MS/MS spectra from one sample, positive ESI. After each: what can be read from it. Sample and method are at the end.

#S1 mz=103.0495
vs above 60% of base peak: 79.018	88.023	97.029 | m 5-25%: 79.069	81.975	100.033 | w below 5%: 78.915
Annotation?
No confident match or formula. It comes off at 3.5 min.

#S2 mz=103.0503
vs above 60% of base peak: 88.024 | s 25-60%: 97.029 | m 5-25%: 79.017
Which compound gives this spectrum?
Not annotated. It comes off at 3.6 min.

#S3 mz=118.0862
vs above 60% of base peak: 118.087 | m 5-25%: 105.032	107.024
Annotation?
Tentative composition C5H12NO2+. A better scan would help confirm this. It comes off at 4.0 min.

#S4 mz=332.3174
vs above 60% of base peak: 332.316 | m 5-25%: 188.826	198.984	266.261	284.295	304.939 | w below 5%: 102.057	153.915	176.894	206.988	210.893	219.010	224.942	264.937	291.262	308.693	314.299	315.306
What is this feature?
Tentative composition C19H42NO3+. A better scan would help confirm this. It comes off at 4.0 min.

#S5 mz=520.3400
vs above 60% of base peak: 184.074 [C12H10NO+] | s 25-60%: 520.340 [C26H51NO7P+ precursor] | m 5-25%: 105.099	115.036	132.985	185.075	267.961	301.931	308.957	309.105	330.097	370.012	396.954	397.029	403.978	428.295	435.996	492.013
What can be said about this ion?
Probably LPC 18:2, C26H50NO7P, as [M+H]+. Estimated probability 0.75. It comes off at 4.1 min.

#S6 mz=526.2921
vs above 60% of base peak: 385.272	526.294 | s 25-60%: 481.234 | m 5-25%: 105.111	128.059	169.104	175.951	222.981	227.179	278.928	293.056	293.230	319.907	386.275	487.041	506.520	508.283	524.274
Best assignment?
Tentative composition C27H45NO7P+. It comes off at 4.2 min.

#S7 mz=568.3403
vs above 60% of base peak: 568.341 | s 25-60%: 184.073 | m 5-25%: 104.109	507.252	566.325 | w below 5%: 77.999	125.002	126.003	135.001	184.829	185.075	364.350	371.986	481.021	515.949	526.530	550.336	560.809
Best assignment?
Probably LPC 22:6, C30H50NO7P, as [M+H]+. It comes off at 4.2 min.

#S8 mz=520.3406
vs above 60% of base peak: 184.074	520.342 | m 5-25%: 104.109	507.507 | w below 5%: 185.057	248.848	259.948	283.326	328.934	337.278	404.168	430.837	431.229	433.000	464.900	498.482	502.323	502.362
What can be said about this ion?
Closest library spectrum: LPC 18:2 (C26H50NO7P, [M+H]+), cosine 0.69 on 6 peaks; too weak to name it. It comes off at 4.2 min.

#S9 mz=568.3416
vs above 60% of base peak: 184.074 [C12H10NO+]	568.340 [C30H51NO7P+ precursor] | m 5-25%: 86.097 [C5H12N+]	104.109	105.112	185.077	507.254	526.515	536.697	566.332 | w below 5%: 385.289 [C29H37+]	518.621	525.706	550.329 [C30H49NO6P+ loss of H2O]	551.346	566.405
Annotation?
Tentatively the lipid LPC 22:6 (C30H50NO7P, [M+H]+). Estimated probability 0.51. It comes off at 4.2 min.

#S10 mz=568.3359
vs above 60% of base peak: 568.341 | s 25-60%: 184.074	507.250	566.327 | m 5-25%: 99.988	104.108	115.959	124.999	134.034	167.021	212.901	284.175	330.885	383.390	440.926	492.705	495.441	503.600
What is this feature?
Ion formula C30H51NO7P+; adduct and structure open. A better scan would help confirm this. It comes off at 4.3 min.

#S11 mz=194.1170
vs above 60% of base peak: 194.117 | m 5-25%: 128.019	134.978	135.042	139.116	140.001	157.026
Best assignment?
Tentative composition C11H16NO2+. It comes off at 4.3 min.

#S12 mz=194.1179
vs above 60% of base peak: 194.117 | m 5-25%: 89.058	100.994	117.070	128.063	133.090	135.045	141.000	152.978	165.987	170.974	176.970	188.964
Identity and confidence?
Tentative composition C11H16NO2+. A better scan would help confirm this. It comes off at 4.3 min.

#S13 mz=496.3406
vs above 60% of base peak: 184.075 [C12H10NO+]	496.341 [C24H51NO7P+ precursor] | m 5-25%: 104.108 | w below 5%: 124.998	185.075	478.330 [C24H49NO6P+ loss of H2O]
Identity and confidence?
Ion formula C24H51NO7P+; adduct and structure open. Likely class: Glycerophospholipids. A better scan would help confirm this. Estimated probability 0.96. It comes off at 4.5 min.

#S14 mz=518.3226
vs above 60% of base peak: 459.249 [C21H41NaO7P+ loss of C3H9N]	518.320 | m 5-25%: 104.106 [C5H14NO+]	146.979	159.080 [C11H11O+]	166.059	184.075 [C12H10NO+]	201.072	232.890	311.010	314.828	318.353	360.972	404.881	452.756	460.256	471.086	485.768
What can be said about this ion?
Tentatively the lipid LPC 16:0 (C24H50NO7P, [M+Na]+). Estimated probability 0.58. It comes off at 4.5 min.

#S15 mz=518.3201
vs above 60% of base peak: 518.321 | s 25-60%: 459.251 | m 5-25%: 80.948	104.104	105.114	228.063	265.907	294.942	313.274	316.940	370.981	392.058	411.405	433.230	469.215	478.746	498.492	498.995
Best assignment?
Tentative composition C24H50NNaO7P+. It comes off at 4.5 min.

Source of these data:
Sample origin: Mus musculus
Acquired on: Bruker impact HD (Q-TOF)
Run details: time: embryonic day 15.5
Study: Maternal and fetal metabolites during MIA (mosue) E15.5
Tags: pregnancy, microbiome, fetomaternal, E15.5
Repository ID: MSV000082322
